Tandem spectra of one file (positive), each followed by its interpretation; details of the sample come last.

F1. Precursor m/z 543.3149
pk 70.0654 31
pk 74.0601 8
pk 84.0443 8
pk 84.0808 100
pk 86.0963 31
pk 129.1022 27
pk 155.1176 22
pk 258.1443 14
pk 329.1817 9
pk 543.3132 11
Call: Ion formula probably C24H43N6O8+. The call may need more than this one scan. tR 2.5 min.
Peaks: 70.0654 C4H8N+; 74.0601 C3H8NO+; 84.0443 C4H6NO+; 84.0808 C5H10N+; 86.0963 C5H12N+; 129.1022 C6H13N2O+; 155.1176 C8H15N2O+; 258.1443 C11H20N3O4+; 329.1817 C14H25N4O5+; 543.3132 C24H43N6O8+ precursor

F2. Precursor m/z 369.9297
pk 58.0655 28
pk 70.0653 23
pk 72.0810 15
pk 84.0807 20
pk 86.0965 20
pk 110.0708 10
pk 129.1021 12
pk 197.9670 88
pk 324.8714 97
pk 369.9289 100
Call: Ion formula probably C11H10Br2N5+. Another ion of the same compound would help confirm this. tR 2.6 min.
Peaks: 58.0655 C3H8N+; 70.0653 C4H8N+; 110.0708 C5H8N3+; 324.8714 C9H3Br2N4+; 369.9289 C11H10Br2N5+ precursor

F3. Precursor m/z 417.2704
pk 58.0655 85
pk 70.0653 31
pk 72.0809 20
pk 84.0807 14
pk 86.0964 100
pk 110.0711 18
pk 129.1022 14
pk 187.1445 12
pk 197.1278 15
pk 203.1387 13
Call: Ion C19H37N4O6+, likely [M+H]+ of C19H36N4O6; structure open. tR 2.6 min.
Peaks: 58.0655 C3H8N+; 70.0653 C4H8N+; 72.0809 C4H10N+; 84.0807 C5H10N+; 86.0964 C5H12N+; 110.0711 C5H8N3+; 129.1022 C6H13N2O+; 187.1445 C9H19N2O2+; 197.1278 C10H17N2O2+; 203.1387 C9H19N2O3+

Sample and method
Source given for the study: environmental samples
MS platform: Q Exactive
Method: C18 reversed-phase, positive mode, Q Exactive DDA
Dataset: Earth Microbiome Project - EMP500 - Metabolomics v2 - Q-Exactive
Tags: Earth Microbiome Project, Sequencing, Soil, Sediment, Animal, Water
